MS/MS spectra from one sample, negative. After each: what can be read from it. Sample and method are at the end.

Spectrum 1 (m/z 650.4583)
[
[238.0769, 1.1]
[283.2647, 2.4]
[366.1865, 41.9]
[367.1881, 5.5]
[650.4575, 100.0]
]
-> Tentative formulas, best first: C44H60NO3- (39% of fragment height). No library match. Collision energy 20.

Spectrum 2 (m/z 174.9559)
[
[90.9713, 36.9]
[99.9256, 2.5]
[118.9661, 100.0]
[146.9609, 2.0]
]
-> Reads as inorganic or metal-containing ion. Collision energy 50.

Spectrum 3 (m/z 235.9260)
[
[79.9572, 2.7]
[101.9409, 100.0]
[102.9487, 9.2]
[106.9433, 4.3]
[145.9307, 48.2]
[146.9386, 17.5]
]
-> Reads as inorganic or metal-containing ion. Collision energy 25.

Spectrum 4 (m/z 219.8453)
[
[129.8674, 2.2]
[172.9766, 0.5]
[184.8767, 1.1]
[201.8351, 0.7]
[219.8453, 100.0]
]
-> Reads as inorganic or metal-containing ion. Collision energy 20.

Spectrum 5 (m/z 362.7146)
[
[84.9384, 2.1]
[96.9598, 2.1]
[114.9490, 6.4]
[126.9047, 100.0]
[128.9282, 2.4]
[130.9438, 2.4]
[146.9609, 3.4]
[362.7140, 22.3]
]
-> Reads as inorganic or metal-containing ion. Collision energy 50.

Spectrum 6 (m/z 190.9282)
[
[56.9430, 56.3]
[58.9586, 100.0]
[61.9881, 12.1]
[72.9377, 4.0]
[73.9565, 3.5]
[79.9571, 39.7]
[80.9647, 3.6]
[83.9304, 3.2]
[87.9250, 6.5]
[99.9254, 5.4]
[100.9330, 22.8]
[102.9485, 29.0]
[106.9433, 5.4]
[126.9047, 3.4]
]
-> Reads as inorganic or metal-containing ion. Collision energy 50.

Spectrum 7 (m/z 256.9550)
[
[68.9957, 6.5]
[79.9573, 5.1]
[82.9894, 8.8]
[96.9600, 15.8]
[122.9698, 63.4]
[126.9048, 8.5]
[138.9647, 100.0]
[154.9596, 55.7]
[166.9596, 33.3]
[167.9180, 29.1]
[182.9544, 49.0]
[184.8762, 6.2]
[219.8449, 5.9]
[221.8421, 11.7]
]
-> Reads as inorganic or metal-containing ion. Collision energy 50.

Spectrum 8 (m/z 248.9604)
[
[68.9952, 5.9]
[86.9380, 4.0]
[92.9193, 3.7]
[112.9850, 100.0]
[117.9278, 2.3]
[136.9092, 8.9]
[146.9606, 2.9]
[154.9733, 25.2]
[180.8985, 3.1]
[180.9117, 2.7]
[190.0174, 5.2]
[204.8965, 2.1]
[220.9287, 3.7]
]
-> Reads as inorganic or metal-containing ion. Collision energy 25.

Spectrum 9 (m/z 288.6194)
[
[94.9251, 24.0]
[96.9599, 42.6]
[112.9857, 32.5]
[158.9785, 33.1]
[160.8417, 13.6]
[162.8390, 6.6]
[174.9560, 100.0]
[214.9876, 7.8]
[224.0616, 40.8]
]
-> Reads as inorganic or metal-containing ion. Collision energy 20.

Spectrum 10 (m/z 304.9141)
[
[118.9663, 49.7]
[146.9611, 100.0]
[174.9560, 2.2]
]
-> Reads as inorganic or metal-containing ion. Collision energy 50.

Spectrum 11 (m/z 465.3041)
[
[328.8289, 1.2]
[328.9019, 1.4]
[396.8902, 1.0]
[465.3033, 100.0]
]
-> Tentative composition C27H45O4S-. This scan alone may not settle the call. Collision energy 10.

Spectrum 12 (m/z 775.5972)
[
[112.9841, 2.5]
[715.5746, 39.4] <C40H80N2O6P- loss of C2H4O2>
[716.5119, 1.1]
[716.5784, 11.0]
[775.5975, 100.0] <C42H84N2O8P- (precursor)>
]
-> Likely the lipid SM 36:1;O2 (C41H83N2O6P, [M+HCOO]-). Collision energy 10.

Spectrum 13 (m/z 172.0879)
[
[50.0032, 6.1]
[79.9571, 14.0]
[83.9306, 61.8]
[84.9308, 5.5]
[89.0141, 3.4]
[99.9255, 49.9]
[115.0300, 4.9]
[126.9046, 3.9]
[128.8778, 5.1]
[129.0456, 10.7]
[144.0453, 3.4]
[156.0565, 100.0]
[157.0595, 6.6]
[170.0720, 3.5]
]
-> C10H10N3-; most likely C10H11N3 as [M-H]-. No structure assigned. Much of the strong signal is not assigned to this ion. Collision energy 50.

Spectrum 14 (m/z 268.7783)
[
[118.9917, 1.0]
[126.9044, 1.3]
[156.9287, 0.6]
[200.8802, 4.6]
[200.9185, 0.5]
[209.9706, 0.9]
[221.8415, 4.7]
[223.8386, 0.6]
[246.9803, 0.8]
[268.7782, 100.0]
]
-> Reads as inorganic or metal-containing ion. Collision energy 10.

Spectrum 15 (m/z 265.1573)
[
[78.9587, 100.0] <O3P- loss of C12H26O>
[96.9599, 7.7]
[135.9709, 3.3]
[219.8451, 6.1]
]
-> C12H26O4P-; most likely C12H27O4P as [M-H]-. No structure assigned. Likely class: Organic phosphoric acids and derivatives. Collision energy 25.
Structure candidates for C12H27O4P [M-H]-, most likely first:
  dihexyl hydrogen phosphate, CCCCCCOP(=O)(O)OCCCCCC 48%
  bis(4-methylpentyl) hydrogen phosphate, CC(C)CCCOP(=O)(O)OCCCC(C)C 11%
  dihexan-3-yl hydrogen phosphate, CCCC(CC)OP(=O)(O)OC(CC)CCC 6%
  bis(2-methylpentyl) hydrogen phosphate, CCCC(C)COP(=O)(O)OCC(C)CCC 4%
  other 31%

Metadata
Study organism: Homo sapiens
Study: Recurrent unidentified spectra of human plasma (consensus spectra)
